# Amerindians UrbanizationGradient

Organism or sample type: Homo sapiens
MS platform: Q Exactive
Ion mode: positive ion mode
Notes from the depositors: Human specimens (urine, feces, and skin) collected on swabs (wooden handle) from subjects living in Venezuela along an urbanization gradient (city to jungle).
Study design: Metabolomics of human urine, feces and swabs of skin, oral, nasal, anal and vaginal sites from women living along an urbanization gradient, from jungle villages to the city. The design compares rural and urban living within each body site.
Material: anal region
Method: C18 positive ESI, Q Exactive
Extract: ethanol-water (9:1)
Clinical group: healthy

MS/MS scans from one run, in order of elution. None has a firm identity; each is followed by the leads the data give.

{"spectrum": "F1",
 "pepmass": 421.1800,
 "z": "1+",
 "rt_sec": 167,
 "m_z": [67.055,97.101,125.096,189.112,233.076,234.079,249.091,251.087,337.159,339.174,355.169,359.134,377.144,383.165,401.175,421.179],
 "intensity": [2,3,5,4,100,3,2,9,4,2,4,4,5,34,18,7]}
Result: Mass differences fit HF to 401.175.

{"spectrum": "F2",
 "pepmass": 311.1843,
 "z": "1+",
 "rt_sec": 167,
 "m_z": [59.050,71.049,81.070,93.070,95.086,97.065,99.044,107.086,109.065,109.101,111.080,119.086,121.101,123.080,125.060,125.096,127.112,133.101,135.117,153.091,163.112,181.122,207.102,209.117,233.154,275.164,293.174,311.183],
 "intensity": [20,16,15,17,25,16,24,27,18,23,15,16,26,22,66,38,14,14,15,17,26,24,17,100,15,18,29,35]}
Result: Tentative composition C17H27O5+. This scan alone may not settle the call. Confidence 0.65.
Peaks:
  311.183: C17H27O5+ (precursor)
  293.174: C17H25O4+ (H2O lost)
  275.164: C17H23O3+ (2 H2O lost)
  233.154: C15H21O2+ (C2H6O3 lost)
  209.117: C12H17O3+
  207.102: C12H15O3+
  181.122: C11H17O2+
  163.112: C11H15O+
  153.091: C9H13O2+
  135.117: C10H15+
  127.112: C8H15O+
  125.060: C7H9O2+
  119.086: C9H11+
  111.080: C7H11O+
  109.101: C8H13+
  109.065: C7H9O+
  107.086: C8H11+
  99.044: C5H7O2+
  97.065: C6H9O+
  95.086: C7H11+
  93.070: C7H9+
  81.070: C6H9+
  71.049: C4H7O+
  59.050: C3H7O+

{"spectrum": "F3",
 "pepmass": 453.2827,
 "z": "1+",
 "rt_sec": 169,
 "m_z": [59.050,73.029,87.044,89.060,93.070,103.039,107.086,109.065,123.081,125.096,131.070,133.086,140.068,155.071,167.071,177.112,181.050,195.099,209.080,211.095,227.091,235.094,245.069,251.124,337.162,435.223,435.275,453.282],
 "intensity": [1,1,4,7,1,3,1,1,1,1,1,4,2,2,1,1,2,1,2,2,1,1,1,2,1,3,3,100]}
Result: Ranked ion formulas (unconfirmed): C23H42NaO7+ (78% of fragment height). The first would be C23H42O7 as [M+Na]+. Under C23H42NaO7+: main product ions: 337.162 C16H26NaO6+, 251.124 C12H20NaO4+, 235.094 C11H16NaO4+, 227.091 C11H15O5+, 211.095 C9H16NaO4+, 209.080 C11H13O4+, 195.099 C9H16NaO3+, 181.050 C9H9O4+, 177.112 C8H17O4+, 167.071 C9H11O3+, 155.071 C8H11O3+, 131.070 C6H11O3+, 109.065 C7H9O+, 107.086 C8H11+, 103.039 C4H7O3+, 93.070 C7H9+, 89.060 C4H9O2+, 87.044 C4H7O2+, 73.029 C3H5O2+, 59.050 C3H7O+.

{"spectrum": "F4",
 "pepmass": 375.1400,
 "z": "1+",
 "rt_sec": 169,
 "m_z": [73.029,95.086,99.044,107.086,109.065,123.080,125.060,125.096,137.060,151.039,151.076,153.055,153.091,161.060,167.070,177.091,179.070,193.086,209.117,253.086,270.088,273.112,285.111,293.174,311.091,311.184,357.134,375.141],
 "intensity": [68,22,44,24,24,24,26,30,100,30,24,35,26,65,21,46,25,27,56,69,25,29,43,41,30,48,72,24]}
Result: Small ions: 125.060 C7H9O2+, 109.065 C7H9O+, 107.086 C8H11+, 95.086 C7H11+, 73.029 C3H5O2+.

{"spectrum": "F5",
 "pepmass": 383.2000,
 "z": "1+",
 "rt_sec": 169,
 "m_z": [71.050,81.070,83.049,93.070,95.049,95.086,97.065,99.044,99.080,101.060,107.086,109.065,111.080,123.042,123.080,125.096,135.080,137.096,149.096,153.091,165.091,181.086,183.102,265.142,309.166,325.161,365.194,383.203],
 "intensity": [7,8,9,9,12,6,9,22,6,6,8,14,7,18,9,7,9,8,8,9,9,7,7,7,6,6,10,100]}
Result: Small ions: 149.096 C10H13O+, 137.096 C9H13O+, 109.065 C7H9O+, 107.086 C8H11+, 101.060 C5H9O2+, 99.080 C6H11O+, 99.044 C5H7O2+, 97.065 C6H9O+, 95.086 C7H11+, 93.070 C7H9+, 83.049 C5H7O+, 81.070 C6H9+, 71.050 C4H7O+.

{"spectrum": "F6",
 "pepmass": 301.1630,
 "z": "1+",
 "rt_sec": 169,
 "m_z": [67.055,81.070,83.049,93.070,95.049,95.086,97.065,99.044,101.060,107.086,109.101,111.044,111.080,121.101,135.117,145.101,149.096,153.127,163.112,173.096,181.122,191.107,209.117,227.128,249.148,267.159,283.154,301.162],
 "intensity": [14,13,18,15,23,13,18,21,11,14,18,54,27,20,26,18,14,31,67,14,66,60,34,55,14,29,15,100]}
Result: Mass differences fit H2O to 283.154. Ranked ion formulas (unconfirmed): C15H25O6+ (100% of fragment height). The first would be C15H24O6 as [M+H]+. Under C15H25O6+: assigned ions: 283.154 C15H23O5+, 227.128 C12H19O4+, 209.117 C12H17O3+, 191.107 C12H15O2+, 181.122 C11H17O2+, 173.096 C12H13O+, 163.112 C11H15O+, 153.127 C10H17O+, 149.096 C10H13O+, 145.101 C11H13+, 135.117 C10H15+, 111.080 C7H11O+, 111.044 C6H7O2+, 109.101 C8H13+, 107.086 C8H11+, 101.060 C5H9O2+, 99.044 C5H7O2+, 97.065 C6H9O+, 95.086 C7H11+, 95.049 C6H7O+, 93.070 C7H9+, 83.049 C5H7O+, 81.070 C6H9+, 67.055 C5H7+.

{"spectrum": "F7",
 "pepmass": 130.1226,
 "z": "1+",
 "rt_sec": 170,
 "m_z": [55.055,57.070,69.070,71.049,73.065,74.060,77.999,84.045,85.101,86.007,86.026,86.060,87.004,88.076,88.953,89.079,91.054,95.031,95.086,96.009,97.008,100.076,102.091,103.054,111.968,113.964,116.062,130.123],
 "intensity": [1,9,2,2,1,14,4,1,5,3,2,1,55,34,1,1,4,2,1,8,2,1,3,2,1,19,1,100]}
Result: C7H16NO+; most likely C7H15NO as [M+H]+. No structure assigned.

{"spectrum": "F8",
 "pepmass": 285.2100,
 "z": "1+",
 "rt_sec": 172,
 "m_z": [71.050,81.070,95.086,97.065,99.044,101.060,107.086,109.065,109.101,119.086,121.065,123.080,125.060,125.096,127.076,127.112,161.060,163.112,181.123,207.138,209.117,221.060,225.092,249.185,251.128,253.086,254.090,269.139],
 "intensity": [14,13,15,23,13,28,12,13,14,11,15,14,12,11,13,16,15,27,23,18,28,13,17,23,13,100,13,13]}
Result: Small ions: 109.101 C8H13+, 107.086 C8H11+, 95.086 C7H11+, 81.070 C6H9+, 71.050 C4H7O+.

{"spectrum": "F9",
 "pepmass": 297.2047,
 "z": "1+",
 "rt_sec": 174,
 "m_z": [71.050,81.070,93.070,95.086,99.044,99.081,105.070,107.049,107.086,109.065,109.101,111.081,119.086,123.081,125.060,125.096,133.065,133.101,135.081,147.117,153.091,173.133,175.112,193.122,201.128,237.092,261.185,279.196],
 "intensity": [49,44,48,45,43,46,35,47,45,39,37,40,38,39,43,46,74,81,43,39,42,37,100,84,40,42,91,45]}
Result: C17H29O4+; most likely C17H28O4 as [M+H]+. No structure assigned. Confidence 0.77.
Candidates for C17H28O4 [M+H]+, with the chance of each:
  0.11 Albocycline K3, CC1=CC=CC(C)(O)CCC(=O)OC(C)C(C)CCC1O
  0.07 2,3-dihydrocineromycin B, CC1=CCCC(C)C(C)OC(=O)CCC(C)(O)C=CC1O
  0.82 not listed
Peaks:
  279.196: C17H27O3+ (H2O lost)
  261.185: C17H25O2+ (2 H2O lost)
  201.128: C14H17O+ (C3H12O3 lost)
  193.122: C12H17O2+
  153.091: C9H13O2+
  147.117: C11H15+
  133.065: C9H9O+
  125.060: C7H9O2+
  119.086: C9H11+
  111.081: C7H11O+
  109.101: C8H13+
  109.065: C7H9O+
  107.086: C8H11+
  107.049: C7H7O+
  105.070: C8H9+
  99.081: C6H11O+
  99.044: C5H7O2+
  95.086: C7H11+
  93.070: C7H9+
  81.070: C6H9+
  71.050: C4H7O+

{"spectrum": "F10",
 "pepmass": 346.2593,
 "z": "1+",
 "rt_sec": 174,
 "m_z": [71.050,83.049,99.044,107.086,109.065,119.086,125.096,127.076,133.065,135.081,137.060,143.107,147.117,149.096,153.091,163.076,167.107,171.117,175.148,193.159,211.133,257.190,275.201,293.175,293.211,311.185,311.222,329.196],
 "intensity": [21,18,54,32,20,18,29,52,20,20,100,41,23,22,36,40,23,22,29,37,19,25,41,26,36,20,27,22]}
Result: C18H36NO5+; most likely C18H32O5 as [M+NH4]+. No structure assigned. Confidence 0.88.
Peaks:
  311.222: C18H31O4+ (H2O + NH3 lost)
  293.211: C18H29O3+ (2 H2O + NH3 lost)
  275.201: C18H27O2+ (H9NO3 lost)
  257.190: C18H25O+ (H11NO4 lost)
  175.148: C13H19+
  171.117: C13H15+
  167.107: C10H15O2+
  163.076: C10H11O2+
  153.091: C9H13O2+
  149.096: C10H13O+
  147.117: C11H15+
  143.107: C8H15O2+
  137.060: C8H9O2+
  133.065: C9H9O+
  127.076: C7H11O2+
  119.086: C9H11+
  109.065: C7H9O+
  107.086: C8H11+
  99.044: C5H7O2+
  83.049: C5H7O+
  71.050: C4H7O+

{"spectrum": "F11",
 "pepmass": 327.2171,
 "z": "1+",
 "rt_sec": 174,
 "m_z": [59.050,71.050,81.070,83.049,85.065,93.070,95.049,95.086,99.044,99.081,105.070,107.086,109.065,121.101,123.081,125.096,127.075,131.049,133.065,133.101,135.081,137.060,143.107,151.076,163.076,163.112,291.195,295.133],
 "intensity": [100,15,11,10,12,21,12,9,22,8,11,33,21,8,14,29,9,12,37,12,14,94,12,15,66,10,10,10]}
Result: C18H31O5+; most likely C18H30O5 as [M+H]+. No structure assigned. Confidence 0.81.
Peaks:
  291.195: C18H27O3+ (2 H2O lost)
  163.112: C11H15O+
  163.076: C10H11O2+
  151.076: C9H11O2+
  143.107: C8H15O2+
  137.060: C8H9O2+
  133.065: C9H9O+
  131.049: C9H7O+
  127.075: C7H11O2+
  109.065: C7H9O+
  107.086: C8H11+
  105.070: C8H9+
  99.081: C6H11O+
  99.044: C5H7O2+
  95.086: C7H11+
  95.049: C6H7O+
  93.070: C7H9+
  85.065: C5H9O+
  83.049: C5H7O+
  81.070: C6H9+
  71.050: C4H7O+
  59.050: C3H7O+

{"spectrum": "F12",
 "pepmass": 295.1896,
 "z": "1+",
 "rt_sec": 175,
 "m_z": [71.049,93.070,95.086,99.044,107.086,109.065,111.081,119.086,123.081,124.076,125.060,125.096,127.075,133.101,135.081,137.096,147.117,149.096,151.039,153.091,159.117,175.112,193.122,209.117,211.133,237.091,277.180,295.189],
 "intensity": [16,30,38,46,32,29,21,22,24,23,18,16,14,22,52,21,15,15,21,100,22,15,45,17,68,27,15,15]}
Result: C17H27O4+; most likely C17H26O4 as [M+H]+. No structure assigned. Confidence 0.84.
Peaks:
  295.189: C17H27O4+ (precursor)
  277.180: C17H25O3+ (H2O lost)
  211.133: C12H19O3+ (C5H8O lost)
  209.117: C12H17O3+ (C5H10O lost)
  193.122: C12H17O2+
  175.112: C12H15O+
  159.117: C12H15+
  153.091: C9H13O2+
  151.039: C8H7O3+
  149.096: C10H13O+
  147.117: C11H15+
  137.096: C9H13O+
  127.075: C7H11O2+
  125.060: C7H9O2+
  119.086: C9H11+
  111.081: C7H11O+
  109.065: C7H9O+
  107.086: C8H11+
  99.044: C5H7O2+
  95.086: C7H11+
  93.070: C7H9+
  71.049: C4H7O+

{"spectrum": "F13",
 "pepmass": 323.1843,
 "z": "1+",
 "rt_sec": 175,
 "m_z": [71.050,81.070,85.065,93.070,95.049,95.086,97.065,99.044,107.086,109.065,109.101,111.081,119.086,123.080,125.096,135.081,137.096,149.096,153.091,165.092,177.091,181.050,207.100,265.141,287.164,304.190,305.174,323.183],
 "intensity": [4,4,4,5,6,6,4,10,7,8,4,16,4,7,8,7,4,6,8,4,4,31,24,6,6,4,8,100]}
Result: Mass differences fit H2O to 305.174, 2 H2O to 287.164. Small ions: 149.096 C10H13O+, 137.096 C9H13O+, 119.086 C9H11+, 111.081 C7H11O+, 109.101 C8H13+, 109.065 C7H9O+, 107.086 C8H11+, 99.044 C5H7O2+, 97.065 C6H9O+, 95.086 C7H11+, 95.049 C6H7O+, 93.070 C7H9+, 85.065 C5H9O+, 81.070 C6H9+, 71.050 C4H7O+.

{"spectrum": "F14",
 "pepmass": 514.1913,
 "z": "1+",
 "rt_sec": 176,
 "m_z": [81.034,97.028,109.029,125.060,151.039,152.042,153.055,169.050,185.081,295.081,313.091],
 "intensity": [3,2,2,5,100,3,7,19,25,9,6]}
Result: [M+NH4]+ of C23H28O12; a weak lead is COc1cc(C(=O)OCC2OC(Oc3cc(OC)c(OC)c(OC)c3)C(O)C(O)C2O)ccc1O or something close to it. Confidence 0.53.
Candidates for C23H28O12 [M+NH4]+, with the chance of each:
  0.30 COc1cc(C(=O)OCC2OC(Oc3cc(OC)c(OC)c(OC)c3)C(O)C(O)C2O)ccc1O
  0.70 not listed
Peaks:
  313.091: C14H17O8+
  295.081: C14H15O7+
  185.081: C9H13O4+
  169.050: C8H9O4+
  153.055: C8H9O3+
  151.039: C8H7O3+
  125.060: C7H9O2+

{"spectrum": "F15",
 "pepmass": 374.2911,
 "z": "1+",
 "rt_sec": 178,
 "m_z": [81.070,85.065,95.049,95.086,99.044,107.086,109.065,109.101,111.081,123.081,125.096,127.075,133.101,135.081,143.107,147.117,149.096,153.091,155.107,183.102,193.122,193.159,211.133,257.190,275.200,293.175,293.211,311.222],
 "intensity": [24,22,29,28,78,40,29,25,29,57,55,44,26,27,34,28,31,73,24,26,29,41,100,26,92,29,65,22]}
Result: Tentative composition C20H40NO5+. This spectrum alone may not be enough to confirm it. Confidence 0.55.
Peaks:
  311.222: C18H31O4+ (C2H9NO lost)
  293.211: C18H29O3+ (C2H11NO2 lost)
  275.200: C18H27O2+ (C2H13NO3 lost)
  257.190: C18H25O+
  193.159: C13H21O+
  193.122: C12H17O2+
  183.102: C10H15O3+
  155.107: C9H15O2+
  153.091: C9H13O2+
  149.096: C10H13O+
  147.117: C11H15+
  143.107: C8H15O2+
  127.075: C7H11O2+
  111.081: C7H11O+
  109.101: C8H13+
  109.065: C7H9O+
  107.086: C8H11+
  99.044: C5H7O2+
  95.086: C7H11+
  95.049: C6H7O+
  85.065: C5H9O+
  81.070: C6H9+

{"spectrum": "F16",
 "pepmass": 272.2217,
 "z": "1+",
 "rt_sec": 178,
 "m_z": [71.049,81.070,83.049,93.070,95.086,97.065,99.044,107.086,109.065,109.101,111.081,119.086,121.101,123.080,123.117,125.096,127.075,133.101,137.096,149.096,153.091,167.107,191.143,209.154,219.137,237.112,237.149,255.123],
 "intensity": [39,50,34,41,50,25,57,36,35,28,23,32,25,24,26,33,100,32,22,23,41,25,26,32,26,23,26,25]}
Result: C15H30NO3+; most likely C15H26O3 as [M+NH4]+. No structure assigned. Confidence 0.78.
Peaks:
  209.154: C13H21O2+ (C2H9NO lost)
  191.143: C13H19O+ (C2H11NO2 lost)
  149.096: C10H13O+
  137.096: C9H13O+
  127.075: C7H11O2+
  123.117: C9H15+
  119.086: C9H11+
  111.081: C7H11O+
  109.101: C8H13+
  109.065: C7H9O+
  107.086: C8H11+
  99.044: C5H7O2+
  97.065: C6H9O+
  95.086: C7H11+
  93.070: C7H9+
  83.049: C5H7O+
  81.070: C6H9+
  71.049: C4H7O+

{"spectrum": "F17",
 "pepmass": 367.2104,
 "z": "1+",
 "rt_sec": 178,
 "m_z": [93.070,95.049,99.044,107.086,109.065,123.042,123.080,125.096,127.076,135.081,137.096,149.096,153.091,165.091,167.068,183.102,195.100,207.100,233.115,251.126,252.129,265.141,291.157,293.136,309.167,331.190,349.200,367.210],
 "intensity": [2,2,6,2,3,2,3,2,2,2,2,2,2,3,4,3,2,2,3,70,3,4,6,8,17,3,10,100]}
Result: Reads as magnesium adduct ion (MgC16H36O5Cl+). Confidence 0.67.

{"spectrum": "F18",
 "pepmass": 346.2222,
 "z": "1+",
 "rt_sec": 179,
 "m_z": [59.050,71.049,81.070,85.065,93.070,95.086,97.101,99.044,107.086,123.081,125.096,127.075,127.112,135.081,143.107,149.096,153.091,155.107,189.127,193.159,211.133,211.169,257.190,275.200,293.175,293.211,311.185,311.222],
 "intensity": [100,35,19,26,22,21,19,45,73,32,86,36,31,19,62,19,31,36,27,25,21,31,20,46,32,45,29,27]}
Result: C17H32NO6+; most likely C17H28O6 as [M+NH4]+. No structure assigned. Confidence 0.85.
Peaks:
  311.185: C17H27O5+ (H2O + NH3 lost)
  293.175: C17H25O4+ (2 H2O + NH3 lost)
  211.169: C13H23O2+
  211.133: C12H19O3+
  193.159: C13H21O+
  189.127: C13H17O+
  155.107: C9H15O2+
  153.091: C9H13O2+
  149.096: C10H13O+
  143.107: C8H15O2+
  127.112: C8H15O+
  127.075: C7H11O2+
  107.086: C8H11+
  99.044: C5H7O2+
  97.101: C7H13+
  95.086: C7H11+
  93.070: C7H9+
  85.065: C5H9O+
  81.070: C6H9+
  71.049: C4H7O+
  59.050: C3H7O+

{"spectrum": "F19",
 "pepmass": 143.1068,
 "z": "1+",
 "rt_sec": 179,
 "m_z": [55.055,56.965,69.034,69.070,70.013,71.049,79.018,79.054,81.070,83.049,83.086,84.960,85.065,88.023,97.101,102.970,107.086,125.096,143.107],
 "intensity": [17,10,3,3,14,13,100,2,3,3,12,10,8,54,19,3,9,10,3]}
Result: C8H15O2+; most likely C8H14O2 as [M+H]+. No structure assigned. Much of the strong signal is not assigned to this ion.
